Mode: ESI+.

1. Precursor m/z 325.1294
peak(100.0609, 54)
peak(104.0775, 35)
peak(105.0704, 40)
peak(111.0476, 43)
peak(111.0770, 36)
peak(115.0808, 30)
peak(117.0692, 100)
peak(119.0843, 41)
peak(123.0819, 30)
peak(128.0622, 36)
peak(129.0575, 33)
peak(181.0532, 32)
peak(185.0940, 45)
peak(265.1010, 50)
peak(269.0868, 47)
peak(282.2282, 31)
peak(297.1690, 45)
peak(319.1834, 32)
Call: By mass alone: 105.0704 C8H9+. Retention 36.7 min.

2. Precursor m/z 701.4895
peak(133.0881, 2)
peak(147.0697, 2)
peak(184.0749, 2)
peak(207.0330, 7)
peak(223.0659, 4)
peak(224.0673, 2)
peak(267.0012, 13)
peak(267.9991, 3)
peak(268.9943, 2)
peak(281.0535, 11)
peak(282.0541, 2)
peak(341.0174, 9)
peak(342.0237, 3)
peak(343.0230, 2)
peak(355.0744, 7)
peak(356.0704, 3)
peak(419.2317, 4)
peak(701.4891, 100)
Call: Likely siloxane background ion. Confidence 0.95. Retention 36.7 min.

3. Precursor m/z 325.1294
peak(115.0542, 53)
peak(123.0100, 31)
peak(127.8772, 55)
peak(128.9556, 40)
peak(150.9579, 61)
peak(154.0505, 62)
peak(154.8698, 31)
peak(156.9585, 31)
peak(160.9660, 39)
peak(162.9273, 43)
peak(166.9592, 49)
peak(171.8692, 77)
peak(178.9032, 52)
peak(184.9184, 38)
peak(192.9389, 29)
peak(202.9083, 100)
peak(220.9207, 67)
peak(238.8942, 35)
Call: By mass alone: 154.0505 C7H8NO3+. Retention 37.8 min.

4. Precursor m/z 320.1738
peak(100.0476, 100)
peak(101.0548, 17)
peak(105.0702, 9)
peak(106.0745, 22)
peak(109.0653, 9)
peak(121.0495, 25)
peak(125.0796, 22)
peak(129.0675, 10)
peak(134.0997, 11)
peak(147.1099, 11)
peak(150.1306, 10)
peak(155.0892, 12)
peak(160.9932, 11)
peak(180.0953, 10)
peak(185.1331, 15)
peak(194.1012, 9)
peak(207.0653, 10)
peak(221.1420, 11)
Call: By mass alone: 109.0653 C7H9O+, 105.0702 C8H9+. Retention 36.9 min.

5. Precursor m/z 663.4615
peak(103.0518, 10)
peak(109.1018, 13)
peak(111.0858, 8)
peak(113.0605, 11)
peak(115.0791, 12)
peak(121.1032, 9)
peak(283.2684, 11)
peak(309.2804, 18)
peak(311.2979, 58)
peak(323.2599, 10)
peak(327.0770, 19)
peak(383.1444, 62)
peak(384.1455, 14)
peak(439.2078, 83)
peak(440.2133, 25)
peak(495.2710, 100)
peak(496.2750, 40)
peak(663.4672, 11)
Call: By mass alone: 113.0605 C6H9O2+, 109.1018 C8H13+. Retention 36.0 min.

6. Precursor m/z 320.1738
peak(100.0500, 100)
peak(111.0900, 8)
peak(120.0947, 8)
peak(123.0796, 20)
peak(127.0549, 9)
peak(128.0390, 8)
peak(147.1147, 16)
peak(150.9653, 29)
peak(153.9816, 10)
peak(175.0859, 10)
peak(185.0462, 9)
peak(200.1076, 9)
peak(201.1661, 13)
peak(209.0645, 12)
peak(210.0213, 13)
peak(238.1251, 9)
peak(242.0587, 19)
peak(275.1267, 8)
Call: By mass alone: 127.0549 C10H7+. Retention 36.6 min.

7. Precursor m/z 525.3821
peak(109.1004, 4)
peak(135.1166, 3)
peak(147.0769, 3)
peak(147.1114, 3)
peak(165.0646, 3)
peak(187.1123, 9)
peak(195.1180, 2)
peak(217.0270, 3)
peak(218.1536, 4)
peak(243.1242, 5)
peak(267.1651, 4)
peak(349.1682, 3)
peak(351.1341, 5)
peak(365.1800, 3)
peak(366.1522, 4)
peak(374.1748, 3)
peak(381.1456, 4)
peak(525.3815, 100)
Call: By mass alone: 147.0769 C5H11N2O3+. Retention 37.4 min.

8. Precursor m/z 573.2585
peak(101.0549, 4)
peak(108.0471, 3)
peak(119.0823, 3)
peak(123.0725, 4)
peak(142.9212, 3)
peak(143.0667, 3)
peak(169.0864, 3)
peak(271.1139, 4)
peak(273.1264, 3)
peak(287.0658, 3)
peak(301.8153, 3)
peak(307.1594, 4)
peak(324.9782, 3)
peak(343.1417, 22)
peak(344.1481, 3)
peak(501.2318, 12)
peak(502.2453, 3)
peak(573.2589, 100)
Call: By mass alone: 119.0823 C4H11N2O2+. Retention 37.6 min.

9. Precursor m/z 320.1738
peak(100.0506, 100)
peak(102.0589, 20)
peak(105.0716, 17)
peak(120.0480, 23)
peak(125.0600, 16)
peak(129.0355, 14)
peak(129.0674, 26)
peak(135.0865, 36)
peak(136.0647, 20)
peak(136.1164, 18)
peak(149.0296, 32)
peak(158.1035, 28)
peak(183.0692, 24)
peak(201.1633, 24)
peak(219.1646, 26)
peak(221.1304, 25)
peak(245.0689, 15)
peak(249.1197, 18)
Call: By mass alone: 125.0600 C7H9O2+, 100.0506 C3H6N3O+. Retention 36.0 min.

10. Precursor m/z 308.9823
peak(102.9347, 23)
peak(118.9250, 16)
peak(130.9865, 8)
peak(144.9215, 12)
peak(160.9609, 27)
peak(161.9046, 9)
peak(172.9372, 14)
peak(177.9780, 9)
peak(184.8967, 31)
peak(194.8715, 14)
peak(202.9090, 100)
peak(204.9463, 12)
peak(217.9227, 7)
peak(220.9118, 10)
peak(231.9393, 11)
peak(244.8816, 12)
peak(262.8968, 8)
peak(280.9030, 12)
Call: Likely inorganic or metal-containing ion. Confidence 0.65. Retention 38.3 min.

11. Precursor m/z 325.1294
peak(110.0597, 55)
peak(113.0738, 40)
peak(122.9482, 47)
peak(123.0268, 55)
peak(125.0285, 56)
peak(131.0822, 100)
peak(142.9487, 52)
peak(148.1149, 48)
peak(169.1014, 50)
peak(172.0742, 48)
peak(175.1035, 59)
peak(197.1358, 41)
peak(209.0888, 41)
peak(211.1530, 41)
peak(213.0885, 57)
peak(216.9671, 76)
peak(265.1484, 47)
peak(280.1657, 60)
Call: By mass alone: 169.1014 C13H13+, 131.0822 C5H11N2O2+. Retention 36.6 min.

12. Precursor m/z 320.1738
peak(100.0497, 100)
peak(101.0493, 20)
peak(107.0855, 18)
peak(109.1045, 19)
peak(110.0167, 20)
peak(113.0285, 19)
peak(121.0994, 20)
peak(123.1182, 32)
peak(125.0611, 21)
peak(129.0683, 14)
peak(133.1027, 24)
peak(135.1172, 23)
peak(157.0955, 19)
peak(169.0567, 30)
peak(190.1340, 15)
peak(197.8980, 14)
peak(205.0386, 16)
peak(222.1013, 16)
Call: By mass alone: 135.1172 C10H15+, 107.0855 C8H11+. Retention 37.0 min.

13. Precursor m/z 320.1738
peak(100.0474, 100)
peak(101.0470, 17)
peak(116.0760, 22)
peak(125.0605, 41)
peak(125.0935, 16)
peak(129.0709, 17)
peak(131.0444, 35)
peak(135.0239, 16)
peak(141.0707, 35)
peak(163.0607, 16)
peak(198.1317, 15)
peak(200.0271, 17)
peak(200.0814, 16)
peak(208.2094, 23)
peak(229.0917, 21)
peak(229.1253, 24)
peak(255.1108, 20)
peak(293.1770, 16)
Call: By mass alone: 141.0707 C11H9+, 125.0605 C7H9O2+. Retention 36.8 min.

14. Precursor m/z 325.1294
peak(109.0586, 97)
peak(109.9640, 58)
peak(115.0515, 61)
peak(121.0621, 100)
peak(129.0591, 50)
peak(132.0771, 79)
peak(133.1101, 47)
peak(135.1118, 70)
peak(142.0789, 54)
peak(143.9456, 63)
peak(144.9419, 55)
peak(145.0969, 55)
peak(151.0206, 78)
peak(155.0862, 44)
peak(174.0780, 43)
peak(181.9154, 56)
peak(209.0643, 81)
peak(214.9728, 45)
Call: By mass alone: 174.0780 C8H8N5+, 155.0862 C12H11+. Retention 36.3 min.

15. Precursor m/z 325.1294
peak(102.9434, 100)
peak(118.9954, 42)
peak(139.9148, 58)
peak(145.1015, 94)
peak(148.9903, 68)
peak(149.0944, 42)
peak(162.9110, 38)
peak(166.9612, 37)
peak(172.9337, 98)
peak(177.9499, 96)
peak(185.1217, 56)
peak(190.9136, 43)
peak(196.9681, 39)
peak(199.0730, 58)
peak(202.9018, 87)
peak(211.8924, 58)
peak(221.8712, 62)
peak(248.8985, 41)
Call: By mass alone: 145.1015 C11H13+. Retention 37.7 min.

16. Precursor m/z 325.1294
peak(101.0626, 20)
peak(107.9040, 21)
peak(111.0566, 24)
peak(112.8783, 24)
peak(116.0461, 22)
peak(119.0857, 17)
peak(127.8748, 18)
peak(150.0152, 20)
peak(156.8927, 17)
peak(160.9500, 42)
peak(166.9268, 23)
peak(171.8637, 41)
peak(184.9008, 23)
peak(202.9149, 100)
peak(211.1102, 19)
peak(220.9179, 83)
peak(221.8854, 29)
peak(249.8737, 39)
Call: By mass alone: 119.0857 C9H11+. Retention 38.0 min.

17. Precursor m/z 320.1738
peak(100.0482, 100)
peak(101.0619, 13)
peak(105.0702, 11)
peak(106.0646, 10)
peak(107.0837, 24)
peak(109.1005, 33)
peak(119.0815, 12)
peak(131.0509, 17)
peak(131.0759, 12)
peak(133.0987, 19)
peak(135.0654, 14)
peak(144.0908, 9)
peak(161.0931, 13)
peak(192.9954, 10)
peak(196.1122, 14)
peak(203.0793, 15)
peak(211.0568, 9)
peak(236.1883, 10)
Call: By mass alone: 161.0931 C6H13N2O3+, 119.0815 C4H11N2O2+, 105.0702 C8H9+. Retention 36.1 min.

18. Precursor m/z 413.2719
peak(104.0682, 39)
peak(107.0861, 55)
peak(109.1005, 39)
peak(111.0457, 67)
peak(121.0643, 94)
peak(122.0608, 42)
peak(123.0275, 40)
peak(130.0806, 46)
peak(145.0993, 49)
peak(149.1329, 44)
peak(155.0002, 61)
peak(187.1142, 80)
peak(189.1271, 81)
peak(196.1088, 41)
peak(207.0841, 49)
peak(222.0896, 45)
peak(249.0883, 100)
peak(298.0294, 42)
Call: By mass alone: 149.1329 C11H17+, 122.0608 C7H8NO+, 107.0861 C8H11+. Retention 35.9 min.

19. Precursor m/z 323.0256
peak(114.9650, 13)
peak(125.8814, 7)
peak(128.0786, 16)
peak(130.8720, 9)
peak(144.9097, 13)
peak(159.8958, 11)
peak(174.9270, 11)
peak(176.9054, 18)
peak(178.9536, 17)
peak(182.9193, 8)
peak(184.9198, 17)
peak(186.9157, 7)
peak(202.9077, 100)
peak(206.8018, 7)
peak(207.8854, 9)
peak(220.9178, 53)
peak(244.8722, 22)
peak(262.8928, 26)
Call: Likely inorganic or metal-containing ion. Confidence 0.65. Retention 38.2 min.

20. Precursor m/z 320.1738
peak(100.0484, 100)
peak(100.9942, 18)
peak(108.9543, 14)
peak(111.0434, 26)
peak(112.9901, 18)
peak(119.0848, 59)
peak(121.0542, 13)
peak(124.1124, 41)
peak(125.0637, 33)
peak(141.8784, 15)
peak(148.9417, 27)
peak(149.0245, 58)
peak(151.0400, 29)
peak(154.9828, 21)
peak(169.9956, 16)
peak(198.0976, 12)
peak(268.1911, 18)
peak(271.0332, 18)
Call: By mass alone: 124.1124 C8H14N+. Retention 37.4 min.

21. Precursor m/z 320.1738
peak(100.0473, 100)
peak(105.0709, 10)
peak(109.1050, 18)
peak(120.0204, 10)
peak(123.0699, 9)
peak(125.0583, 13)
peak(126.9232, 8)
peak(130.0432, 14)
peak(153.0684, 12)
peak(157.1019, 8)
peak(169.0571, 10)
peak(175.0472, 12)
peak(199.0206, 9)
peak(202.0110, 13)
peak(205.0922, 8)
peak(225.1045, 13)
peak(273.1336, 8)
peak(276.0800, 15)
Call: By mass alone: 157.1019 C12H13+. Retention 36.3 min.

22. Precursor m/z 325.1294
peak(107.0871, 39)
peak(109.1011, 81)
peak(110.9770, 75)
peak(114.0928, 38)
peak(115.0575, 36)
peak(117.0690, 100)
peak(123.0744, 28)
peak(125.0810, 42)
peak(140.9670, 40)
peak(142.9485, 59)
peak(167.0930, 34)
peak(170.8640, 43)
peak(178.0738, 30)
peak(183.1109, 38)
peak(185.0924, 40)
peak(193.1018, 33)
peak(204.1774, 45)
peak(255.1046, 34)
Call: By mass alone: 167.0930 C7H11N4O+. Retention 36.5 min.

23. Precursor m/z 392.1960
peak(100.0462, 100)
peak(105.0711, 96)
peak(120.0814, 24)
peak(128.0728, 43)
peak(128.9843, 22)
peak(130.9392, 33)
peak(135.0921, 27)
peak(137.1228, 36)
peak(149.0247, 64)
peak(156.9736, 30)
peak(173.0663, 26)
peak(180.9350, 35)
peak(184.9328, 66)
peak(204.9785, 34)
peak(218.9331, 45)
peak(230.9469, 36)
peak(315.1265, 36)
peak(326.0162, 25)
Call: By mass alone: 135.0921 C8H11N2+, 120.0814 C8H10N+. Retention 37.7 min.

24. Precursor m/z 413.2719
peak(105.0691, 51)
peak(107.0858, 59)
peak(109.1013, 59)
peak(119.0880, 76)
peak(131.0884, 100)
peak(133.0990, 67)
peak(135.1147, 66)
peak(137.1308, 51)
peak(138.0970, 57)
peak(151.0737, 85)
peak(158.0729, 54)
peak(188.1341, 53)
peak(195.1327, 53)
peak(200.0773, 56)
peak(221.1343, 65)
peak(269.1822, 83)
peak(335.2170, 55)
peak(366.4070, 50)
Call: By mass alone: 109.1013 C8H13+, 107.0858 C8H11+. Retention 36.1 min.

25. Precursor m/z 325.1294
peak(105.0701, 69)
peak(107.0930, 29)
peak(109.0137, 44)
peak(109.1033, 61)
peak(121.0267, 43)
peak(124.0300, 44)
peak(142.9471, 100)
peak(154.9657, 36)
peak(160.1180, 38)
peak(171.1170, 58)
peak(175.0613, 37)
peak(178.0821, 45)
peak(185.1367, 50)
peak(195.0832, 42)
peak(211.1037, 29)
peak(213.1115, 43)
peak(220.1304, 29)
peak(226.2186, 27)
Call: By mass alone: 105.0701 C8H9+. Retention 36.8 min.

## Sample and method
Listed for the study as a whole: Human, Rat, Mouse, Monkey
MS platform: 6530 QTOF/MS
Material: liver microsomes
Time: 4 h
Data set: sildenafil citrate in vitro metabolism data at human, rat, mouse, monkey, dog microsome
MassIVE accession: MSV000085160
